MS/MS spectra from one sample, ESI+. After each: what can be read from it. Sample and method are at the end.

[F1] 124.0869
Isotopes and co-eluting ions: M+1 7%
BIG PEAKS: 42.0337 [C2H4N+ loss of C4H6N2]. MID-SIZE PEAKS: 124.0865 [C6H10N3+ (precursor)]. SMALL PEAKS: 83.0600 [C4H7N2+ loss of C2H3N].
Assignment: Likely formula C6H9N3 ([M+H]+, ion C6H10N3+). RT 12.2 min. Energy setting: 35.
Candidates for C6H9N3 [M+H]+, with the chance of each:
3,3'-Iminobispropanenitrile, N#CCCNCCC#N: 30%
2-amino-4,6-dimethylpyrimidine, Cc1cc(C)nc(N)n1: 9%
2,5-dimethylpyrimidin-4-amine, Cc1ncc(C)c(N)n1: 6%
none of these: 55%

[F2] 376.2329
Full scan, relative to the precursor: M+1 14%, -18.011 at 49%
BIG PEAKS: 95.0851 [C7H11+], 97.0644 [C6H9O+], 99.0436 [C5H7O2+], 109.0644 [C7H9O+], 113.0593 [C6H9O2+], 115.0539 [C9H7+], 115.0750 [C6H11O2+], 123.0800 [C8H11O+], 133.0644 [C9H9O+], 157.1006 [C12H13+], 193.1007 [C15H13+], 257.0719. MID-SIZE PEAKS: 55.0176 [C3H3O+], 55.0541 [C4H7+], 74.0962, 81.0697 [C6H9+], 85.0281 [C4H5O2+], 93.0696 [C7H9+], 101.0595 [C5H9O2+], 109.1007 [C8H13+], 111.0436 [C6H7O2+], 111.0800 [C7H11O+], 121.1008 [C9H13+], 137.0957 [C9H13O+], 169.0854 [C9H13O3+], 178.0771 [C14H10+•], 201.0462, 219.0566.
Assignment: Tentative composition C18H34NO7+. RT 12.3 min. Energy setting: 35.

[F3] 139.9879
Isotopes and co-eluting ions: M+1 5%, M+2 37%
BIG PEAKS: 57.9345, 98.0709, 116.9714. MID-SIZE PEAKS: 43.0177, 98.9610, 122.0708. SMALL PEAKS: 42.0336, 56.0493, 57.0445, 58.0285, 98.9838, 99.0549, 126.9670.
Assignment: Likely inorganic or metal-containing ion. RT 12.3 min. Energy setting: 35.

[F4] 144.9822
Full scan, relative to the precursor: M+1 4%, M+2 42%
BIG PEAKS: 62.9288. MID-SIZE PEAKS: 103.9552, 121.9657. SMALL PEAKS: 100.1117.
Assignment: Likely inorganic or metal-containing ion. RT 12.3 min. Energy setting: 35.

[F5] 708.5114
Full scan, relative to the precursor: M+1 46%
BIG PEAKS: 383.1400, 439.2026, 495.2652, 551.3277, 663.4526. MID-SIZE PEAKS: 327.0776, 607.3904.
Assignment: Precursor loses C2H7N to 663.4526. Tentative formulas, best first: C44H71NO4P+ 0.35. RT 12.2 min. Energy setting: 35.

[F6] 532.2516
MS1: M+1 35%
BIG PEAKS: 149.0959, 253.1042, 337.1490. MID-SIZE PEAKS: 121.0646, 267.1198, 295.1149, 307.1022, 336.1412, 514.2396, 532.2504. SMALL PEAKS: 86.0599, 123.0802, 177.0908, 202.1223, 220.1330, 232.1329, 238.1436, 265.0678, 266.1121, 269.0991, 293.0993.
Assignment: Precursor loses H2O to 514.2396. Tentative formulas, best first: C26H39NNaO9+ 0.84. The first would be C26H39NO9 as [M+Na]+. If C26H39NNaO9+: main product ions: 514.2396 C26H37NNaO8+, 337.1490 C14H25O9+, 336.1412 C15H23NNaO6+, 307.1022 C12H19O9+, 295.1149 C13H20NaO6+, 293.0993 C13H18NaO6+, 269.0991 C11H18NaO6+, 267.1198 C12H20NaO5+, 265.0678 C11H14NaO6+, 253.1042 C11H18NaO5+, 238.1436 C13H20NO3+, 232.1329 C14H18NO2+, 220.1330 C13H18NO2+, 202.1223 C13H16NO+, 177.0908 C11H13O2+, 149.0959 C10H13O+, 123.0802 C8H11O+, 121.0646 C8H9O+, 86.0599 C4H8NO+. RT 12.3 min. Energy setting: 35.

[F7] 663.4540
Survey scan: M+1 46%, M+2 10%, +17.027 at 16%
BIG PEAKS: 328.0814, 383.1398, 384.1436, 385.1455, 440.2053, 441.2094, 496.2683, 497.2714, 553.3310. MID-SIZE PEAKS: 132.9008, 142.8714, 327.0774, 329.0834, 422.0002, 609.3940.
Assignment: Likely formula C42H63O4P ([M+H]+, ion C42H64O4P+). Some main peaks are unassigned, so the spectrum may be mixed. RT 12.2 min. Energy setting: 35.

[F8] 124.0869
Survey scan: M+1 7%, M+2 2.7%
BIG PEAKS: 42.0337 [C2H4N+ loss of C4H6N2]. MID-SIZE PEAKS: 124.0865 [C6H10N3+ (precursor)]. SMALL PEAKS: 83.0601 [C4H7N2+ loss of C2H3N].
Assignment: Likely formula C6H9N3 ([M+H]+, ion C6H10N3+). RT 12.3 min. Energy setting: 35.
Candidates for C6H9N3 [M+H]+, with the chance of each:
3,3'-Iminobispropanenitrile, N#CCCNCCC#N: 30%
2-amino-4,6-dimethylpyrimidine, Cc1cc(C)nc(N)n1: 10%
2,5-dimethylpyrimidin-4-amine, Cc1ncc(C)c(N)n1: 7%
none of these: 53%

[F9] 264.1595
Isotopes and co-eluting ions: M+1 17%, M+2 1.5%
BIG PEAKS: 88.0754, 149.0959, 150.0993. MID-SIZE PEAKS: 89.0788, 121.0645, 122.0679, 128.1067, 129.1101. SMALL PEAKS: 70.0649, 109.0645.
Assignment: Likely formula C15H21NO3 ([M+H]+, ion C15H22NO3+). Some main peaks are unassigned, so the spectrum may be mixed. RT 12.3 min. Energy setting: 35.

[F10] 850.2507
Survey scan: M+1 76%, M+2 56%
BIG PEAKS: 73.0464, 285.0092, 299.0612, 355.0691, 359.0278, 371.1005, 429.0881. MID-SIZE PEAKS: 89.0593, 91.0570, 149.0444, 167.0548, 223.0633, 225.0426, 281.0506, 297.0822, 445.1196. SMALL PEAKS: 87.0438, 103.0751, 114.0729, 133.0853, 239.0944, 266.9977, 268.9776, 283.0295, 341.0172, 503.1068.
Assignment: Low-mass fragments fit 149.0444 C5H9O5+, 133.0853 C6H13O3+, 89.0593 C4H9O2+. RT 12.2 min. Energy setting: 35.

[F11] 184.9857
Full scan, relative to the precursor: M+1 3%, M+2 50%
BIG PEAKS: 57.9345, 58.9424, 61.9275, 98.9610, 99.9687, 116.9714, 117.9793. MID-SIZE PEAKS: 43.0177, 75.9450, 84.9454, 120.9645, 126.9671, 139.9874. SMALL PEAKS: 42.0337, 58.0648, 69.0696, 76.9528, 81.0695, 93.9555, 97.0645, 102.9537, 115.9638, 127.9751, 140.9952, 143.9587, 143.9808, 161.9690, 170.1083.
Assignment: Likely inorganic or metal-containing ion. RT 12.2 min. Energy setting: 35.

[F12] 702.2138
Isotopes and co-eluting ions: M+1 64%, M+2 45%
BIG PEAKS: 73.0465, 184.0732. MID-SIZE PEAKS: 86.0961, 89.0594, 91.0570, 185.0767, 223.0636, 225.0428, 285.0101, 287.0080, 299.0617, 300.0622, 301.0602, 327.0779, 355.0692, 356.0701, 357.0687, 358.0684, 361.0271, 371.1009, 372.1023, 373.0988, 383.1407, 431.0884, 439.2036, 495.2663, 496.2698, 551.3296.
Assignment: Likely siloxane background ion. This scan alone may not settle the call. RT 12.2 min. Energy setting: 35.

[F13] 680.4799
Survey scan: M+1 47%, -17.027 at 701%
BIG PEAKS: 327.0770 [C18H16O4P+], 383.1396 [C22H24O4P+], 439.2023 [C26H32O4P+], 495.2646 [C30H40O4P+], 551.3273 [C34H48O4P+], 663.4519 [C42H64O4P+ loss of NH3]. MID-SIZE PEAKS: 89.0594, 607.3893 [C38H56O4P+ loss of C4H11N]. SMALL PEAKS: 95.0853 [C7H11+], 97.0646 [C6H9O+], 103.0749, 109.1008 [C8H13+], 133.0856, 251.1222, 307.1083 [C16H20O4P+].
Assignment: Tentatively Tris(2,4-di-tert-butylphenyl)phosphate, CC(C)(C)c1ccc(OP(=O)(Oc2ccc(C(C)(C)C)cc2C(C)(C)C)Oc2ccc(C(C)(C)C)cc2C(C)(C)C)c(C(C)(C)C)c1 (C42H63O4P, [M+NH4]+). RT 12.3 min. Energy setting: 35.
Candidates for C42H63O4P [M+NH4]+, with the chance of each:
Tris(2,4-di-tert-butylphenyl)phosphate, CC(C)(C)c1ccc(OP(=O)(Oc2ccc(C(C)(C)C)cc2C(C)(C)C)Oc2ccc(C(C)(C)C)cc2C(C)(C)C)c(C(C)(C)C)c1: 67%
none of these: 33%

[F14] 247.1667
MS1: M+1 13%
BIG PEAKS: 124.0864 [C6H10N3+].
Assignment: Tentative composition C12H19N6+. RT 12.3 min. Energy setting: 35.

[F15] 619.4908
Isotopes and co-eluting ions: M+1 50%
BIG PEAKS: 339.2497 [C18H36NaO4+], 619.4891 [C36H68NaO6+ (precursor)]. SMALL PEAKS: 95.0854 [C7H11+], 97.0645 [C6H9O+], 123.0800 [C8H11O+], 147.0802 [C10H11O+], 337.2348 [C18H34NaO4+], 339.2728, 538.1793.
Assignment: Tentative composition C36H68NaO6+. RT 12.3 min. Energy setting: 35.

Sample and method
Organism or sample type: Homo sapiens
Instrument: Thermo Orbitrap Fusion Lumos Tribrid
Study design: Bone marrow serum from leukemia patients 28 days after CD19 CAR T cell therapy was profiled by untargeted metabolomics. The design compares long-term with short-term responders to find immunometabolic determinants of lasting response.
Sample: method: reversed-phase positive; material: bone marrow serum; treatment: CD19 CAR T cell therapy; clinical group: leukemia, short-term responder to CD19 CAR T therapy; time: day 28 after CAR T infusion
Study: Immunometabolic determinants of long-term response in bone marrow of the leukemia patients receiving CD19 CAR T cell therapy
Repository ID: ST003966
